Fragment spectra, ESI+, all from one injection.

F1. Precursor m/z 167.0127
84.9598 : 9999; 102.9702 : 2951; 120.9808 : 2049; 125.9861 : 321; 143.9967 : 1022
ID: Likely inorganic or metal-containing ion. Elutes at 4.8 min.

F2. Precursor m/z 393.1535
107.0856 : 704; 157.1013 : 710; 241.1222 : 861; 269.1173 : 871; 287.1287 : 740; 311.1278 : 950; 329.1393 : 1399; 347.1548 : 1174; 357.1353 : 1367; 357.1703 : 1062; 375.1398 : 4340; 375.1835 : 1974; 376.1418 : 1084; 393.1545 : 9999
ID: C20H25O8+; most likely C20H24O8 as [M+H]+. No structure assigned. A better scan would help confirm this. Elutes at 4.8 min.
Annotated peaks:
  393.1545: precursor
  329.1393: C19H21O5+ (CH2O2 + H2O lost)
  311.1278: C19H19O4+ (CH6O4 lost)
  287.1287: C17H19O4+
  269.1173: C17H17O3+
  241.1222: C16H17O2+
  157.1013: C12H13+
  107.0856: C8H11+

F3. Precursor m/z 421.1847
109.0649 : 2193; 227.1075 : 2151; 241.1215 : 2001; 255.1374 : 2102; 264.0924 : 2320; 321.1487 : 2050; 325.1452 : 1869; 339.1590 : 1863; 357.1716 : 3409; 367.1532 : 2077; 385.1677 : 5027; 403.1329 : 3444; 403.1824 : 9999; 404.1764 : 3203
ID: Tentative composition C22H29O8+. A better scan would help confirm this. Elutes at 4.8 min.
Annotated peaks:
  367.1532: C22H23O5+ (3 H2O lost)
  339.1590: C21H23O4+ (CH6O4 lost)
  321.1487: C21H21O3+
  255.1374: C17H19O2+
  241.1215: C16H17O2+
  227.1075: C15H15O2+
  109.0649: C7H9O+

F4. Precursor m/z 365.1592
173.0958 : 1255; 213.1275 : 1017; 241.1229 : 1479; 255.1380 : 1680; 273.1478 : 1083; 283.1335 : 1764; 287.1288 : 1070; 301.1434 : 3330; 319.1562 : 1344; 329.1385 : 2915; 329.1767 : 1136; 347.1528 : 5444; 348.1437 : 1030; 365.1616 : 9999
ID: C19H25O7+; most likely C19H24O7 as [M+H]+. No structure assigned. Elutes at 4.8 min.
Annotated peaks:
  365.1616: precursor
  329.1385: C19H21O5+ (2 H2O lost)
  301.1434: C18H21O4+ (CH2O2 + H2O lost)
  287.1288: C17H19O4+ (C2H6O3 lost)
  283.1335: C18H19O3+ (CH6O4 lost)
  273.1478: C17H21O3+ (C2H4O4 lost)
  255.1380: C17H19O2+
  241.1229: C16H17O2+
  213.1275: C15H17O+
  173.0958: C12H13O+

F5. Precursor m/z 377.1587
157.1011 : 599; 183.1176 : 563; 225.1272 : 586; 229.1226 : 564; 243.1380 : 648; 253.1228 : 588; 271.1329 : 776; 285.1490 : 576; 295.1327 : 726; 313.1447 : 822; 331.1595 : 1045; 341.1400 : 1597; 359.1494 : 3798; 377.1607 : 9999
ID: C20H25O7+; most likely C20H24O7 as [M+H]+. No structure assigned. Elutes at 4.8 min.
Candidates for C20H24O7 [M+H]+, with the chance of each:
  Shinjudilactone, CC1=CC(=O)C(O)C2(C)C1CC1OC(=O)CC3C(C)C4(O)C(=O)OCC13C42 0.07
  CC1CC23OC(=O)C4C5(O)OC(C)(CC5C)C(=O)C5=CC2C(O)C1(C)OC543 0.05
  something else 0.88
Annotated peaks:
  377.1607: precursor
  359.1494: C20H23O6+ (H2O lost)
  295.1327: C19H19O3+ (CH6O4 lost)
  285.1490: C18H21O3+ (C2H4O4 lost)
  271.1329: C17H19O3+
  253.1228: C17H17O2+
  243.1380: C16H19O2+
  229.1226: C15H17O2+
  225.1272: C16H17O+
  183.1176: C14H15+
  157.1011: C12H13+

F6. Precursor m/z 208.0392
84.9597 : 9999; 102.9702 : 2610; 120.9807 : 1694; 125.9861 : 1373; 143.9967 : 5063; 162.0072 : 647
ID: Likely calcium adduct ion: CaC7H10N3O2+. Elutes at 4.8 min.

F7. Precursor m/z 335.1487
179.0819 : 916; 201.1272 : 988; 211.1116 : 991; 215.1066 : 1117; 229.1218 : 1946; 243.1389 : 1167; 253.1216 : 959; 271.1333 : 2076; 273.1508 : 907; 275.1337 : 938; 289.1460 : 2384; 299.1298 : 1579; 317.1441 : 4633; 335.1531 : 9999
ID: Neutral losses: CH2O2 + H2O to 271.1333. Elutes at 4.8 min.

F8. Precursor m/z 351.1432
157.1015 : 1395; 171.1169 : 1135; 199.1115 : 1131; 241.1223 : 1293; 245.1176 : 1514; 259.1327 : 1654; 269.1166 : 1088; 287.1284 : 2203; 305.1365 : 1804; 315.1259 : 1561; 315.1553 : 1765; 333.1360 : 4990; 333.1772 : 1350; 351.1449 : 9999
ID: C18H23O7+; most likely C18H22O7 as [M+H]+. No structure assigned. Elutes at 4.8 min.
Annotated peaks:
  351.1449: precursor
  287.1284: C17H19O4+ (CH2O2 + H2O lost)
  269.1166: C17H17O3+ (CH6O4 lost)
  259.1327: C16H19O3+ (C2H4O4 lost)
  245.1176: C15H17O3+
  241.1223: C16H17O2+
  199.1115: C14H15O+
  171.1169: C13H15+
  157.1015: C12H13+

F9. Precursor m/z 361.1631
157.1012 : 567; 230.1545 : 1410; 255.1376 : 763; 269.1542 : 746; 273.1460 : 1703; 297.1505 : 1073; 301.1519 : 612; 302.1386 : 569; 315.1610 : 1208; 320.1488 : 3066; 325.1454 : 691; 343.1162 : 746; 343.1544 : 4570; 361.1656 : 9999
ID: Composition C20H25O6+; not identified further. Possibly formed in the source. Elutes at 4.8 min.

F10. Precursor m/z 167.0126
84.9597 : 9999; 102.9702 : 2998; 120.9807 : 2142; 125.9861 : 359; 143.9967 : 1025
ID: Likely inorganic or metal-containing ion. Elutes at 4.9 min.

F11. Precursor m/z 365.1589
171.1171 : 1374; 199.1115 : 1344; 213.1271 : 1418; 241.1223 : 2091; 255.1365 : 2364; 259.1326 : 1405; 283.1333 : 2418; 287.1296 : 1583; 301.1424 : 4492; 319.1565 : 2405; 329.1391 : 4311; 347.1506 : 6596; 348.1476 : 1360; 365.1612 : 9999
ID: C19H25O7+; most likely C19H24O7 as [M+H]+. No structure assigned. Elutes at 4.9 min.
Annotated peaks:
  365.1612: precursor
  329.1391: C19H21O5+ (2 H2O lost)
  301.1424: C18H21O4+ (CH2O2 + H2O lost)
  283.1333: C18H19O3+ (CH6O4 lost)
  259.1326: C16H19O3+
  241.1223: C16H17O2+
  213.1271: C15H17O+
  199.1115: C14H15O+
  171.1171: C13H15+

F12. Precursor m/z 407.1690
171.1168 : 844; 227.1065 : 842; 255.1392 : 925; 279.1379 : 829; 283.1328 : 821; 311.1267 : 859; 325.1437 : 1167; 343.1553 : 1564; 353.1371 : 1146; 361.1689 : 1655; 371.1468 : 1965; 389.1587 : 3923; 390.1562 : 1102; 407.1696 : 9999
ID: Tentative composition C21H27O8+. Elutes at 4.9 min.
Annotated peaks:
  407.1696: precursor
  389.1587: C21H25O7+ (H2O lost)
  353.1371: C21H21O5+ (3 H2O lost)
  343.1553: C20H23O5+ (CH2O2 + H2O lost)
  325.1437: C20H21O4+ (CH6O4 lost)
  311.1267: C19H19O4+ (C2H8O4 lost)
  283.1328: C18H19O3+
  279.1379: C19H19O2+
  227.1065: C15H15O2+
  171.1168: C13H15+

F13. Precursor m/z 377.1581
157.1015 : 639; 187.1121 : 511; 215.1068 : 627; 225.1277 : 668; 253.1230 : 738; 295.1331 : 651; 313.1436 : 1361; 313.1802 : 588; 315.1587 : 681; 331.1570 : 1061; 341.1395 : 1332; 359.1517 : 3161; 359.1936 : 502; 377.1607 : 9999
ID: Composition C20H25O7+; not identified further. A better scan would help confirm this. Elutes at 4.9 min.
Annotated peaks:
  377.1607: precursor
  341.1395: C20H21O5+ (2 H2O lost)
  315.1587: C19H23O4+ (CH2O3 lost)
  313.1436: C19H21O4+ (CH2O2 + H2O lost)
  295.1331: C19H19O3+ (CH6O4 lost)
  253.1230: C17H17O2+
  225.1277: C16H17O+
  215.1068: C14H15O2+
  187.1121: C13H15O+
  157.1015: C12H13+

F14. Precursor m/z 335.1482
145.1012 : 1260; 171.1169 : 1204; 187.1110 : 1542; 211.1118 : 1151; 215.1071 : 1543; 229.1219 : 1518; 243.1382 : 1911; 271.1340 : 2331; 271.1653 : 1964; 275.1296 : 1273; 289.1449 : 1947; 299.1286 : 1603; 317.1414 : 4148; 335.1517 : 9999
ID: Small ions: 171.1169 C13H15+, 145.1012 C11H13+. Elutes at 4.9 min.

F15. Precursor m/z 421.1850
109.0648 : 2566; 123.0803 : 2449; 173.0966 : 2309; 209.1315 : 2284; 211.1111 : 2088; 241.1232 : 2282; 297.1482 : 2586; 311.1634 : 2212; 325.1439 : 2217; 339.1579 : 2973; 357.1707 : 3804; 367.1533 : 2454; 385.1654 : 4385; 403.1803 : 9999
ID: Neutral losses: 3 H2O to 367.1533. Small ions: 123.0803 C8H11O+, 109.0648 C7H9O+. Elutes at 4.9 min.

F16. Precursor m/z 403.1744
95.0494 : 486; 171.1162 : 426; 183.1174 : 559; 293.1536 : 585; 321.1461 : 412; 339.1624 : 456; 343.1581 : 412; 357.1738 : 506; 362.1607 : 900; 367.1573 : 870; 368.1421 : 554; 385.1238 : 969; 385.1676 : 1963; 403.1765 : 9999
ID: Tentative composition C22H27O7+. Elutes at 4.9 min.

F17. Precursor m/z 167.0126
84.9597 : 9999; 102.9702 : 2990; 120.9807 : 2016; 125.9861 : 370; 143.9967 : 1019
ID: Likely inorganic or metal-containing ion. Elutes at 4.9 min.

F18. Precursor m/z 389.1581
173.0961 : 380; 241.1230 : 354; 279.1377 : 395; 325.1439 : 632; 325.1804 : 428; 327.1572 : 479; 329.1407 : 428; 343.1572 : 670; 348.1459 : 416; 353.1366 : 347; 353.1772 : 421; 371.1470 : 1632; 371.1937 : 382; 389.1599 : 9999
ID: Neutral losses: H2O to 371.1470, 2 H2O to 353.1366. Elutes at 5.0 min.

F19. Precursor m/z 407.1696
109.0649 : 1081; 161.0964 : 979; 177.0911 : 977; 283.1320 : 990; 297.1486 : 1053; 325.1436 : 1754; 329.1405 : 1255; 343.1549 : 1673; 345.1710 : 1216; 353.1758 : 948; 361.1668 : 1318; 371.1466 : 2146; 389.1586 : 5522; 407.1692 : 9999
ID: C21H27O8+; most likely C21H26O8 as [M+H]+. No structure assigned. Likely class: Prenol lipids. Elutes at 5.0 min.
Annotated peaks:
  407.1692: precursor
  389.1586: C21H25O7+ (H2O lost)
  343.1549: C20H23O5+ (CH2O2 + H2O lost)
  325.1436: C20H21O4+ (CH6O4 lost)
  297.1486: C19H21O3+
  283.1320: C18H19O3+
  177.0911: C11H13O2+
  161.0964: C11H13O+
  109.0649: C7H9O+

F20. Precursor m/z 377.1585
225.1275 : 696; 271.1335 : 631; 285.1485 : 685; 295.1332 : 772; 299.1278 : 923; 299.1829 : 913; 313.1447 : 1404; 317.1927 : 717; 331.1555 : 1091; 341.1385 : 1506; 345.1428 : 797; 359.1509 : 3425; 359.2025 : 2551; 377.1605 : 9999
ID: Tentative composition C20H25O7+. Elutes at 5.0 min.
Candidates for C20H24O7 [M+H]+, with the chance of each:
  Ailanthone, C=C1C(O)C2(O)OCC34C(CC5C(C)=CC(=O)C(O)C5(C)C23)OC(=O)CC14 0.25
  something else 0.75
Annotated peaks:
  377.1605: precursor
  341.1385: C20H21O5+ (2 H2O lost)
  299.1278: C18H19O4+ (C2H6O3 lost)
  295.1332: C19H19O3+ (CH6O4 lost)
  285.1485: C18H21O3+ (C2H4O4 lost)
  271.1335: C17H19O3+
  225.1275: C16H17O+

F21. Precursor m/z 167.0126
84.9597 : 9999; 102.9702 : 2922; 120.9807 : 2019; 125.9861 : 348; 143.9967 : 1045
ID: Likely inorganic or metal-containing ion. Elutes at 5.1 min.

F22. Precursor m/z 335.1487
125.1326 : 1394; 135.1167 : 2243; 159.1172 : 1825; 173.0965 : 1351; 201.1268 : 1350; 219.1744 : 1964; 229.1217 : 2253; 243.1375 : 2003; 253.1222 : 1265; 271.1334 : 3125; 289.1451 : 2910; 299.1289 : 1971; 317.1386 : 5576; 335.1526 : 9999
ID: Neutral losses: H2O to 317.1386, CH2O2 + H2O to 271.1334, C6H10O5 to 173.0965, C6H8O6 to 159.1172. Small ions: 159.1172 C12H15+, 135.1167 C10H15+, 125.1326 C9H17+. Elutes at 5.1 min.

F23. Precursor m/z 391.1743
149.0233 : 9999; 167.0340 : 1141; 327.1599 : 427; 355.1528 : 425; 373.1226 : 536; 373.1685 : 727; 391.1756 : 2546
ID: C21H27O7+; most likely C21H26O7 as [M+H]+. No structure assigned. Elutes at 5.1 min.
Candidates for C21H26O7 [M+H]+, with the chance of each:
  Salvinorin B, COC(=O)C1CC(O)C(=O)C2C1(C)CCC1C(=O)OC(c3ccoc3)CC12C 0.24
  C=C1CC23CC1(O)CCC2C12C=COC(O1)C(C)(C(=O)OC)C2C3C(=O)OC 0.10
  CCOC(=O)C1CC(O)CC2C1C1CC3(OC(c4ccoc4)CC23C)C(=O)O1 0.06
  something else 0.60
Annotated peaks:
  391.1756: precursor
  355.1528: C21H23O5+ (2 H2O lost)
  327.1599: C20H23O4+ (CH2O2 + H2O lost)
  167.0340: C8H7O4+
  149.0233: C8H5O3+

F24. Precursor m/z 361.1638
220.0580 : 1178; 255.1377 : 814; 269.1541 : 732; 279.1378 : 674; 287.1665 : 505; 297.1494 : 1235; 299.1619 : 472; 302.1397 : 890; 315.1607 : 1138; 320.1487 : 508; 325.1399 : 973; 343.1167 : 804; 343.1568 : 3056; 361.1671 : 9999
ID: No annotation. Elutes at 5.1 min.

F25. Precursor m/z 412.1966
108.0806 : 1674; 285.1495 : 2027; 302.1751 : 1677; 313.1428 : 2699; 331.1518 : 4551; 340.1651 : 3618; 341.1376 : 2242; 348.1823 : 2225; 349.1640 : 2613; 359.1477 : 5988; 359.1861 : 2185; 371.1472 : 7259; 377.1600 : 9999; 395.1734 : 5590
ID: C20H30NO8+; most likely C20H26O8 as [M+NH4]+. No structure assigned. Elutes at 5.1 min.
Annotated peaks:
  377.1600: C20H25O7+ (H2O + NH3 lost)
  359.1477: C20H23O6+ (2 H2O + NH3 lost)
  349.1640: C19H25O6+ (CH5NO2 lost)
  341.1376: C20H21O5+ (H9NO3 lost)
  313.1428: C19H21O4+ (CH9NO4 lost)
  302.1751: C18H24NO3+
  285.1495: C18H21O3+

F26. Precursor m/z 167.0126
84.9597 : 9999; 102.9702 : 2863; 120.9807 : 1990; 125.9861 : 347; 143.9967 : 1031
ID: Likely inorganic or metal-containing ion. Elutes at 5.2 min.

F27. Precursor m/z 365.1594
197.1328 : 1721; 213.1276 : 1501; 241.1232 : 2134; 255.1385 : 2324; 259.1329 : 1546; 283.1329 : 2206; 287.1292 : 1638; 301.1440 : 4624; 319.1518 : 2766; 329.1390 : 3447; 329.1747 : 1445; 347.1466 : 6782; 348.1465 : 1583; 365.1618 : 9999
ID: Neutral losses: 2 H2O to 329.1390, CH2O2 + H2O to 301.1440. Elutes at 5.2 min.

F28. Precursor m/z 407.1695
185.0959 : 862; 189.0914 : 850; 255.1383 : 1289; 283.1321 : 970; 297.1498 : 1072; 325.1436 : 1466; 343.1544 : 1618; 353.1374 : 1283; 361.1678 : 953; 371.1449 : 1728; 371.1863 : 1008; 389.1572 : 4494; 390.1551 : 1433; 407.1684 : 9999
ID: Tentative composition C21H27O8+. Elutes at 5.2 min.
Annotated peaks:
  407.1684: precursor
  353.1374: C21H21O5+ (3 H2O lost)
  343.1544: C20H23O5+ (CH2O2 + H2O lost)
  325.1436: C20H21O4+ (CH6O4 lost)
  283.1321: C18H19O3+
  255.1383: C17H19O2+
  189.0914: C12H13O2+
  185.0959: C13H13O+

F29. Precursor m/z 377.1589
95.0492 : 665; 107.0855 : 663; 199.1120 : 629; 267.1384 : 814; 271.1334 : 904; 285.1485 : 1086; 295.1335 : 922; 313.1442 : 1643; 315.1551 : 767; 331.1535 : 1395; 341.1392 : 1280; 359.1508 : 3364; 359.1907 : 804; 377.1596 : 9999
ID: Composition C20H25O7+; not identified further. Elutes at 5.2 min.
Annotated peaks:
  377.1596: precursor
  341.1392: C20H21O5+ (2 H2O lost)
  331.1535: C19H23O5+ (CH2O2 lost)
  313.1442: C19H21O4+ (CH2O2 + H2O lost)
  295.1335: C19H19O3+ (CH6O4 lost)
  285.1485: C18H21O3+ (C2H4O4 lost)
  271.1334: C17H19O3+
  267.1384: C18H19O2+
  199.1120: C14H15O+
  107.0855: C8H11+
  95.0492: C6H7O+

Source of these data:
Source given for the study: environmental samples
Instrument: Q Exactive
Preparation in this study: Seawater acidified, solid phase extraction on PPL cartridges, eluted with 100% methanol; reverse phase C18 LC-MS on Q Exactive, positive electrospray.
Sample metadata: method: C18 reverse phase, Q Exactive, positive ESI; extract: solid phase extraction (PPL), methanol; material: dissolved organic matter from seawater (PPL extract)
Title: Lab ETNP 2017 and 2018
